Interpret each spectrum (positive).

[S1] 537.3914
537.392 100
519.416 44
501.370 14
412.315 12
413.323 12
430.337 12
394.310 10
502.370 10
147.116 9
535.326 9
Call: Ion formula probably C30H53N2O6+. A better scan would help confirm this. RT = 3.5 min

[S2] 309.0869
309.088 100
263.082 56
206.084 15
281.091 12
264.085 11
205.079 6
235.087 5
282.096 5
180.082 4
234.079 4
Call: Tentatively Flazin, O=C(O)c1cc2c([nH]c3ccccc32)c(-c2ccc(CO)o2)n1 or a related isomer (C17H12N2O4, [M+H]+). RT = 3.5 min.
Peak assignments: 309.088: C17H13N2O4+ (precursor); 281.091: C16H13N2O3+; 263.082: C16H11N2O2+; 235.087: C15H11N2O+; 206.084: C14H10N2+•; 180.082: C13H10N+
Structure candidates for C17H12N2O4 [M+H]+, most likely first: 47% Flazin, O=C(O)c1cc2c([nH]c3ccccc32)c(-c2ccc(CO)o2)n1; 53% something else

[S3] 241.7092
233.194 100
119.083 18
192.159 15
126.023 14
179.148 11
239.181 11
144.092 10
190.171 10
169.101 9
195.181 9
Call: No annotation. RT = 3.6 min

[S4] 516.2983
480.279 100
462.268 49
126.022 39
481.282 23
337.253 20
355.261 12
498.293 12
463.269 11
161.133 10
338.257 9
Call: Ion C26H46NO7S+, likely [M+H]+ of C26H45NO7S; structure open. A better scan would help confirm this. RT = 3.6 min.
Peak assignments: 480.279: C26H42NO5S+; 462.268: C26H40NO4S+; 337.253: C24H33O+; 161.133: C12H17+; 126.022: C2H8NO3S+

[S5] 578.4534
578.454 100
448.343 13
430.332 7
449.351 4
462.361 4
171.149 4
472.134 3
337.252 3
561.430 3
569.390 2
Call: Ion formula probably C33H60N3O5+. A better scan would help confirm this. RT = 3.6 min

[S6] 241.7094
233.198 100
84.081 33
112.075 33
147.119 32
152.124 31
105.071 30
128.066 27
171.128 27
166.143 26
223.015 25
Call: Unassigned. RT = 3.6 min

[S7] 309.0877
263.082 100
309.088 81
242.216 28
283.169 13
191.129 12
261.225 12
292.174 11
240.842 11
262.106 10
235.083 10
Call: Ion C17H13N2O4+, likely [M+H]+ of C17H12N2O4; structure open. A better scan would help confirm this. RT = 3.6 min.
Peak assignments: 309.088: C17H13N2O4+ (precursor); 263.082: C16H11N2O2+
Structure candidates for C17H12N2O4 [M+H]+, most likely first: 35% Flazin, O=C(O)c1cc2c([nH]c3ccccc32)c(-c2ccc(CO)o2)n1; 6% Chaetominedione, O=c1[nH]c(O)c2cc3ccccc3nc2c1-c1ccc(CO)o1; 59% something else

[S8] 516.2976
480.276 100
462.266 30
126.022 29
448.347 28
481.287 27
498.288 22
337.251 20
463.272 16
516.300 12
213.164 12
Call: Tentatively Taurocholic acid, CC(CCC(=O)NCCS(=O)(=O)O)C1CCC2C3C(O)CC4CC(O)CCC4(C)C3CC(O)C12C or a related isomer (C26H45NO7S, [M+H]+). RT = 3.6 min.
Peak assignments: 516.300: C26H46NO7S+ (precursor); 498.288: C26H44NO6S+; 481.287: C26H43NO5S+•; 480.276: C26H42NO5S+; 463.272: C23H43O7S+; 462.266: C26H40NO4S+; 213.164: C16H21+; 126.022: C2H8NO3S+
Structure candidates for C26H45NO7S [M+H]+, most likely first: 8% taurohyocholic acid, CC(CCC(=O)NCCS(=O)(=O)O)C1CCC2C3C(O)C(O)C4CC(O)CCC4(C)C3CCC12C; 5% Taurocholic acid, CC(CCC(=O)NCCS(=O)(=O)O)C1CCC2C3C(O)CC4CC(O)CCC4(C)C3CC(O)C12C; 4% CC(CCC(=O)NCCS(=O)(=O)O)C1CCC2C3(O)CCC4CC(O)CCC4(C)C3CC(O)C12C; 83% something else

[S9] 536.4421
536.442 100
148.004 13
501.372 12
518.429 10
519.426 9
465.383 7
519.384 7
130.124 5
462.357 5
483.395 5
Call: Ion formula probably C31H58N3O4+. RT = 3.6 min

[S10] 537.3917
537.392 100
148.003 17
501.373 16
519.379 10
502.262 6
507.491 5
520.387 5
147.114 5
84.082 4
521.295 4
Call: Composition C30H53N2O6+; not identified further. A better scan would help confirm this. RT = 3.6 min

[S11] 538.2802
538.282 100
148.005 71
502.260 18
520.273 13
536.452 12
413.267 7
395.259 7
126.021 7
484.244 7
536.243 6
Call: Ion C26H45NNaO7S+, likely [M+Na]+ of C26H45NO7S; structure open. RT = 3.7 min

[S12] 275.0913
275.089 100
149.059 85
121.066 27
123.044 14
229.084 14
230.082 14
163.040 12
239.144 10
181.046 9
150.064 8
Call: Fragments with one fitting formula: 123.044 C7H7O2+. RT = 3.7 min

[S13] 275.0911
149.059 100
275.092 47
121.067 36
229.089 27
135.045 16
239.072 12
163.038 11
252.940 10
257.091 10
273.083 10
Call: Composition C15H15O5+; not identified further. RT = 3.7 min

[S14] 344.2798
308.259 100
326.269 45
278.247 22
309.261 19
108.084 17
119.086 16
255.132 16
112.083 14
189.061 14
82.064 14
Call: Composition C19H38NO4+; not identified further. RT = 3.8 min

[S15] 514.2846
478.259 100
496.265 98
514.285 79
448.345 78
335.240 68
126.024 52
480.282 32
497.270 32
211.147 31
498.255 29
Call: Composition C26H44NO7S+; not identified further. A better scan would help confirm this. RT = 3.8 min

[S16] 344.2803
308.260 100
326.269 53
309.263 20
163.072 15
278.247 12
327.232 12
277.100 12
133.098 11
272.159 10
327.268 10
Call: Ion formula probably C19H38NO4+. RT = 3.8 min.
Peak assignments: 326.269: C19H36NO3+; 308.260: C19H34NO2+; 278.247: C18H32NO+

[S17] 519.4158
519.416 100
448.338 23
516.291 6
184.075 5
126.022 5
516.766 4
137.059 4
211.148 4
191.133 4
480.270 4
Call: Unknown. RT = 3.8 min

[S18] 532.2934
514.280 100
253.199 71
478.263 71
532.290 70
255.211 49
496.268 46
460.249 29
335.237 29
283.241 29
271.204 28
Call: Mass differences fit 3 H2O to 478.263. RT = 3.8 min

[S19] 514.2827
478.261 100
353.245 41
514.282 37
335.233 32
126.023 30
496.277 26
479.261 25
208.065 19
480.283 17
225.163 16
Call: Ion C26H44NO7S+, likely [M+H]+ of C26H43NO7S; structure open. RT = 3.8 min

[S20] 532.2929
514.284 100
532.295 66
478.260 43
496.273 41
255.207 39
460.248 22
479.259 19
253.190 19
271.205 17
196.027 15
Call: Ion formula probably C26H46NO8S+. A better scan would help confirm this. RT = 3.8 min.
Peak assignments: 532.295: C26H46NO8S+ (precursor); 514.284: C26H44NO7S+; 496.273: C26H42NO6S+; 460.248: C23H40O7S+•; 271.205: C19H27O+; 196.027: C5H10NO5S+
Structure candidates for C26H45NO8S [M+H]+, most likely first: 13% CCC12CCC(O)CC1C(O)C(O)C1C3CCC(C(C)CCC(=O)NCCS(=O)(=O)O)C3C(O)CC12; 6% CC(CCC(=O)NCCS(=O)(=O)O)C1CCC2C3C(O)CC4C(O)C(O)CCC4(C)C3CC(O)C12C; 5% CC(CC(O)C(=O)NCCS(=O)(=O)O)C1CC(O)C2C3C(O)CC4CC(O)CCC4(C)C3CCC12C; 3% CC(CCC(=O)NCCS(=O)(=O)O)C1CCC2(O)C3C(O)CC4CC(O)CC(O)C4(C)C3CCC12C; 3% CC(CCC(=O)NCCS(=O)(=O)O)C1CCC2C3C(O)C(O)C4CC(O)CCC4(C)C3CC(O)C12C (in silico); 70% something else

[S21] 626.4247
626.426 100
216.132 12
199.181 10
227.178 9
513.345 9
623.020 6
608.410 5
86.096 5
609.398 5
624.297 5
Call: Mass differences fit NH3 to 609.398. Fragments with one fitting formula: 86.096 C5H12N+. RT = 3.8 min

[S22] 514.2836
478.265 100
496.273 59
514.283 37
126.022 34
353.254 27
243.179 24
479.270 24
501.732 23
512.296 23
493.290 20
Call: Ion formula probably C26H44NO7S+. RT = 3.8 min

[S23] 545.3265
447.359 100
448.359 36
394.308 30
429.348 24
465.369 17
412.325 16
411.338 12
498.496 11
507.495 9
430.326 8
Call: Ion C27H49N2O7S+, likely [M+H]+ of C27H48N2O7S; structure open. RT = 3.8 min.
Peak assignments: 465.369: C27H49N2O4+; 447.359: C27H47N2O3+; 412.325: C24H46NO2S+; 394.308: C24H42O4+•
Structure candidates for C27H48N2O7S [M+H]+, most likely first: 17% CC(CCC(=O)NCCCN)C1CCC2C3C(O)CC4CC(OS(=O)(=O)O)CCC4(C)C3CC(O)C12C (in silico); 4% CC(CCC(=O)NCCCN)C1CCC2C3C(OS(=O)(=O)O)CC4CC(O)CCC4(C)C3CC(O)C12C (in silico); 79% something else

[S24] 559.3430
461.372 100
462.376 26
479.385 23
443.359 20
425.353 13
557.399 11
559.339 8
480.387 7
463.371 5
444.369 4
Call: Ion formula probably C28H51N2O7S+. This ion alone may not settle the call. RT = 3.8 min.
Peak assignments: 559.339: C28H51N2O7S+ (precursor); 479.385: C28H51N2O4+; 461.372: C28H49N2O3+; 444.369: C25H50NO5+

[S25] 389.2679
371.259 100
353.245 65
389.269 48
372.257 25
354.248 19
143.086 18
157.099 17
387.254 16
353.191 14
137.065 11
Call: Ion C24H37O4+, likely [M+H]+ of C24H36O4; structure open. RT = 3.9 min

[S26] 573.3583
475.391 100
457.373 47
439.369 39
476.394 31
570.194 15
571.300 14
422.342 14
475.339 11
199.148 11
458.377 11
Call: Ion formula probably C32H54NaO5S+. RT = 3.9 min

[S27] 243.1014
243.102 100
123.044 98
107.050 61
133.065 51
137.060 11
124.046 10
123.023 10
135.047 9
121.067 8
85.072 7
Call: Ion C15H15O3+, likely [M+H]+ of C15H14O3; structure open. A better scan would help confirm this. RT = 4.0 min.
Peak assignments: 243.102: C15H15O3+ (precursor); 137.060: C8H9O2+; 133.065: C9H9O+; 123.044: C7H7O2+; 107.050: C7H7O+
Structure candidates for C15H14O3 [M+H]+, most likely first: 31% Equol, Oc1ccc(C2COc3cc(O)ccc3C2)cc1; 3% 3-(3-hydroxyphenyl)-3,4-dihydro-2H-1-benzopyran-7-ol, Oc1cccc(C2COc3cc(O)ccc3C2)c1; 66% something else

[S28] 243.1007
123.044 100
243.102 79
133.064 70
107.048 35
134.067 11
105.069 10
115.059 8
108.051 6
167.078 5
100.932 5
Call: Ion C15H15O3+, likely [M+H]+ of C15H14O3; structure open. A better scan would help confirm this. RT = 4.0 min.
Peak assignments: 243.102: C15H15O3+ (precursor); 133.064: C9H9O+; 123.044: C7H7O2+; 107.048: C7H7O+; 105.069: C8H9+
Structure candidates for C15H14O3 [M+H]+, most likely first: 19% Equol, Oc1ccc(C2COc3cc(O)ccc3C2)cc1; 4% 3-(3-hydroxyphenyl)-3,4-dihydro-2H-1-benzopyran-7-ol, Oc1cccc(C2COc3cc(O)ccc3C2)c1; 77% something else

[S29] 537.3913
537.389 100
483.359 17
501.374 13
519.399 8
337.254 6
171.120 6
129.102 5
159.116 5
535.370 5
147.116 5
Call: Composition C30H53N2O6+; not identified further. A better scan would help confirm this. RT = 4.0 min

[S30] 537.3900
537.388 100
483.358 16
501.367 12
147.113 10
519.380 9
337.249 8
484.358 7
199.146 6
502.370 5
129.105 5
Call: Tentatively Lys-CA, CC(CCC(=O)NC(CCCCN)C(=O)O)C1CCC2C3C(O)CC4CC(O)CCC4(C)C3CC(O)C12C (C30H52N2O6, [M+H]+). RT = 4.0 min

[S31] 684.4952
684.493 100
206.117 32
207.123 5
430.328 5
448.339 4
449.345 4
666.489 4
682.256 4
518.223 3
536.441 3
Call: Ion C40H66N3O6+, likely [M+H]+ of C40H65N3O6; structure open. A better scan would help confirm this. RT = 4.0 min.
Peak assignments: 684.493: C40H66N3O6+ (precursor); 536.441: C31H58N3O4+; 448.339: C22H46N3O6+; 430.328: C22H44N3O5+; 207.123: C9H19O5+; 206.117: C12H16NO2+
Structure candidates for C40H65N3O6 [M+H]+, most likely first: 7% CC(CCC(=O)NCCCCNCCCNC(=O)CCc1ccc(O)cc1)C1CCC2C3C(O)CC4CC(O)CCC4(C)C3CC(O)C12C (in silico); 3% CC(CCC(=O)NCCCCNCCCNC(=O)CCc1ccc(O)cc1)C1CCC2C3C(O)C(O)C4CC(O)CCC4(C)C3CCC12C (in silico); 90% something else

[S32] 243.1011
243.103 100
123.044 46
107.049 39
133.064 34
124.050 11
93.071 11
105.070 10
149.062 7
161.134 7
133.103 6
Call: Tentatively Equol, Oc1ccc(C2COc3cc(O)ccc3C2)cc1 (C15H14O3, [M+H]+). RT = 4.0 min.
Peak assignments: 243.103: C15H15O3+ (precursor); 133.064: C9H9O+; 123.044: C7H7O2+; 107.049: C7H7O+; 105.070: C8H9+; 93.071: C7H9+
Structure candidates for C15H14O3 [M+H]+, most likely first: 58% Equol, Oc1ccc(C2COc3cc(O)ccc3C2)cc1; 7% 3-(3-hydroxyphenyl)-3,4-dihydro-2H-1-benzopyran-7-ol, Oc1cccc(C2COc3cc(O)ccc3C2)c1; 35% something else

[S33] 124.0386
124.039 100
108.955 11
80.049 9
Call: Composition C6H6NO2+; not identified further. A better scan would help confirm this. RT = 4.1 min

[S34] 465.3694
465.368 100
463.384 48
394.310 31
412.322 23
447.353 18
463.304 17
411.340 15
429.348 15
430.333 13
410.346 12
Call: Ion formula probably C27H49N2O4+. RT = 4.1 min

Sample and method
Organism or sample type: Mus musculus
Acquired on: maXis
Study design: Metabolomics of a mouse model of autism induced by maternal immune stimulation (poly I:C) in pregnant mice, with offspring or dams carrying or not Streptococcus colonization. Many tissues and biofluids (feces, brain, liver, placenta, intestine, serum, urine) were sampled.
Run details: material: feces
Title: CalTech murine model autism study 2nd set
